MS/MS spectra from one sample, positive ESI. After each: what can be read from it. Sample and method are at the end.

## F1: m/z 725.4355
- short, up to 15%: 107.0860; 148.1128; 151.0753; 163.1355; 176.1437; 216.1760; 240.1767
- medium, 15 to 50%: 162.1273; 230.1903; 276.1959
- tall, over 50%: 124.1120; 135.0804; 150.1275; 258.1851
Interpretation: Fragments with one fitting formula: 162.1273 C11H16N+, 150.1275 C10H16N+, 135.0804 C9H11O+, 124.1120 C8H14N+, 107.0860 C8H11+. RT = 708 s

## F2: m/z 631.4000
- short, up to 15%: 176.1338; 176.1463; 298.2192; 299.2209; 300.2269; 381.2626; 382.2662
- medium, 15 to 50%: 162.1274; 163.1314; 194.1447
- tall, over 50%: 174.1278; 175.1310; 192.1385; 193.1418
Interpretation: Fragments with one fitting formula: 174.1278 C12H16N+, 162.1274 C11H16N+. RT = 710 s

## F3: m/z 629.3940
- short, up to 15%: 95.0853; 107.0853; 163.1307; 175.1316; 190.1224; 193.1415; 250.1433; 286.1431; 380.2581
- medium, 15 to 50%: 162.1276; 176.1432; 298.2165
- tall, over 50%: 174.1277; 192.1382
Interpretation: Fragments with one fitting formula: 174.1277 C12H16N+, 162.1276 C11H16N+. RT = 711 s

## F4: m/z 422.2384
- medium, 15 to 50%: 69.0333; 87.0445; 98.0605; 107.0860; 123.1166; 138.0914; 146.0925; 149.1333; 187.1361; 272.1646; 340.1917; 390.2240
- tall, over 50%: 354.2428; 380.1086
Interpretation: Fragments with one fitting formula: 146.0925 C5H12N3O2+, 138.0914 C8H12NO+, 123.1166 C9H15+, 107.0860 C8H11+, 98.0605 C5H8NO+, 87.0445 C4H7O2+, 69.0333 C4H5O+. RT = 714 s

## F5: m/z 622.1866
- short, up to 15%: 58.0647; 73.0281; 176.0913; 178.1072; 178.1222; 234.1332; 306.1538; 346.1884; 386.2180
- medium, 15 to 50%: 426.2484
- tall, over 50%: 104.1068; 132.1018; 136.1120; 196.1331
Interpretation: Fragments with one fitting formula: 136.1120 C9H14N+, 132.1018 C6H14NO2+, 104.1068 C5H14NO+. Commonly read as 104.1068 (choline), though other structures fit. Formula candidates: C23H38NNaO15P+ (100% of fragment height). RT = 723 s

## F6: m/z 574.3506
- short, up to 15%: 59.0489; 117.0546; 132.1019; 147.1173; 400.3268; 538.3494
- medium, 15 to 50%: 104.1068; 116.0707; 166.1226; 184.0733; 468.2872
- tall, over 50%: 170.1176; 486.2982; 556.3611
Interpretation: Fragments with one fitting formula: 170.1176 C9H16NO2+, 166.1226 C10H16NO+, 147.1173 C11H15+, 132.1019 C6H14NO2+, 117.0546 C5H9O3+, 116.0707 C5H10NO2+, 104.1068 C5H14NO+, 59.0489 C3H7O+. Commonly read as 104.1068 (choline), though other structures fit. RT = 723 s

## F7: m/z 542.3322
- short, up to 15%: 60.0802; 73.0281; 86.0961 [C5H12N+]; 119.0851; 178.1073 [C7H16NO4+]; 252.1461; 510.2485
- medium, 15 to 50%: 132.1018 [C6H14NO2+]; 510.3239
- tall, over 50%: 104.1067 [C5H14NO+]
Interpretation: Tentative composition C28H48NO9+. RT = 724 s

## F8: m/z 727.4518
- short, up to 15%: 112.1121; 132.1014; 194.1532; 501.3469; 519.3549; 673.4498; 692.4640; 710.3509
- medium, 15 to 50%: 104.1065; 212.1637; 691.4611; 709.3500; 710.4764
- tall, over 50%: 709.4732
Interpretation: Tentative composition C41H63N2O9+. A better scan would help confirm this. RT = 734 s

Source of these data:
Source given for the study: environmental samples
Mass spectrometer: Q Exactive
Preparation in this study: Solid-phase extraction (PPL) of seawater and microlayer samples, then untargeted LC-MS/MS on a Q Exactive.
Sample: extract: solid-phase extraction (PPL); material: total organic matter; setting: seaspray mesocosm
Project: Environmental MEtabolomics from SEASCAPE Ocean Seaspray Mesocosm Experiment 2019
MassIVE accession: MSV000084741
